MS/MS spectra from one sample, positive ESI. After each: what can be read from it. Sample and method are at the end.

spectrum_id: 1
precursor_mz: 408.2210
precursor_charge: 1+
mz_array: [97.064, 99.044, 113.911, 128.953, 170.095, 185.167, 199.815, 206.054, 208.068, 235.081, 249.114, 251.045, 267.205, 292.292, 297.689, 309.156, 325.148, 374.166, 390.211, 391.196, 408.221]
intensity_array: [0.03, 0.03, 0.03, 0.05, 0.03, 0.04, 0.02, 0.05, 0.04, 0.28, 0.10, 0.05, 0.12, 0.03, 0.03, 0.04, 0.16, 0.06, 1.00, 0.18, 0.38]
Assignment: Losses from the precursor: NH3 to 391.196, H2O to 390.211. Tentative formulas, best first: C18H34NO9+ (score 0.90, explains 51%). Top candidate: [M+H]+ of C18H33NO9. Under C18H34NO9+: assigned ions: 390.211 C18H32NO8+, 235.081 C9H15O7+. tR 5.1 min.

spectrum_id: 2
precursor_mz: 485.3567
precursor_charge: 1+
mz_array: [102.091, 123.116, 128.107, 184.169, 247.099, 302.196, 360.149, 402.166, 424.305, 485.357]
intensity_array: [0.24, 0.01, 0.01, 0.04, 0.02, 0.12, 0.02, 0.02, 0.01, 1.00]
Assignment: Likely CC1(C)CC(OC(=O)CCC(=O)OC2CC(C)(C)N(CCO)C(C)(C)C2)CC(C)(C)N1CCO (C26H48N2O6, [M+H]+). Confidence 0.70. tR 5.1 min.
Possible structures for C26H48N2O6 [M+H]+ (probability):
- CC1(C)CC(OC(=O)CCC(=O)OC2CC(C)(C)N(CCO)C(C)(C)C2)CC(C)(C)N1CCO: 70%
- CCON1C(C)(C)CC(OC(=O)CCC(=O)OC2CC(C)(C)N(OCC)C(C)(C)C2)CC1(C)C: 4%
- not listed: 26%

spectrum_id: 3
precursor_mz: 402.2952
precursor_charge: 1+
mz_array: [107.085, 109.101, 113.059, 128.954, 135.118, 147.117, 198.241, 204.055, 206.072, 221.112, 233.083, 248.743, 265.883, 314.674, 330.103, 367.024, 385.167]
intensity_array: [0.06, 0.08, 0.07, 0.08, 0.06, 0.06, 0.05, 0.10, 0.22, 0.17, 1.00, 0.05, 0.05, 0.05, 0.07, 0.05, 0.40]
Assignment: Small ions: 147.117 C11H15+, 109.101 C8H13+. tR 5.3 min.

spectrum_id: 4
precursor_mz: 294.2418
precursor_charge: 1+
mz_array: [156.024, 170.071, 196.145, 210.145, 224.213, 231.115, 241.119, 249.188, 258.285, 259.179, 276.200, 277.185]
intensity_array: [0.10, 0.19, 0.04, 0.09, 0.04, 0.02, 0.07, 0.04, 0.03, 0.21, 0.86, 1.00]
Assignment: Composition C18H32NO2+; not identified further. This scan alone may not settle the call. Some main peaks are unassigned, so the spectrum may be mixed. tR 5.5 min.

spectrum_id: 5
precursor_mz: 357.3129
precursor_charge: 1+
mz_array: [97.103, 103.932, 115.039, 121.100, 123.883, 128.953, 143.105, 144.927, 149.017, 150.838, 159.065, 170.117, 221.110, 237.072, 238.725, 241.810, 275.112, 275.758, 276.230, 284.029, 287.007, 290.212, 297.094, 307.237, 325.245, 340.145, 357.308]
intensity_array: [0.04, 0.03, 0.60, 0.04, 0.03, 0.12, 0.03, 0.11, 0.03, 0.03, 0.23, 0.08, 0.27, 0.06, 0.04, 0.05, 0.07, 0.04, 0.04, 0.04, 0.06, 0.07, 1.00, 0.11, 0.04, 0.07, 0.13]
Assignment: Small ions: 115.039 C5H7O3+. tR 5.3 min.

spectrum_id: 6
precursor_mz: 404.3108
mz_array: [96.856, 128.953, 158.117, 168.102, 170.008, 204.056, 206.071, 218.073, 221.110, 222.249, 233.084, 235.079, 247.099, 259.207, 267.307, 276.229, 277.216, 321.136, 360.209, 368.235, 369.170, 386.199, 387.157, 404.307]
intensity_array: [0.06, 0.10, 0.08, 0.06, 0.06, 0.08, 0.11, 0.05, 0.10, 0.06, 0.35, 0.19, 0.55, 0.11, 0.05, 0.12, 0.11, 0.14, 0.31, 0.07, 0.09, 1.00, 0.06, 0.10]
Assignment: Small ions: 170.008 C6H4NO5+, 158.117 C8H16NO2+. tR 5.3 min.

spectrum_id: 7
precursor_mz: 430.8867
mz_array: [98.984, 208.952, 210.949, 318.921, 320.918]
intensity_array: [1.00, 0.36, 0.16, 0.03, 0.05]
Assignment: Likely inorganic or metal-containing ion. Confidence 0.80. tR 5.2 min.

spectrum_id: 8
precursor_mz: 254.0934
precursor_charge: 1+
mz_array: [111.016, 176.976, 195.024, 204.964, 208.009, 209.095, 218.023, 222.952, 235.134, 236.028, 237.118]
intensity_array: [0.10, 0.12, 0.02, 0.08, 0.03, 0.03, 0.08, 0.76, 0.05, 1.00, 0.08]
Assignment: Composition C13H17ClNO2+; not identified further. This scan alone may not settle the call. Some main peaks are unassigned, so the spectrum may be mixed. tR 5.3 min.

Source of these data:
Organism or sample type: Mus musculus
Mass spectrometer: LTQ Orbitrap Velos
Time: 2 days
Strain: C57BL/6J
Material: brain cortex
Treatment: wild-type West Nile virus
Extract: MPLEx chloroform/methanol, lipid phase
Method: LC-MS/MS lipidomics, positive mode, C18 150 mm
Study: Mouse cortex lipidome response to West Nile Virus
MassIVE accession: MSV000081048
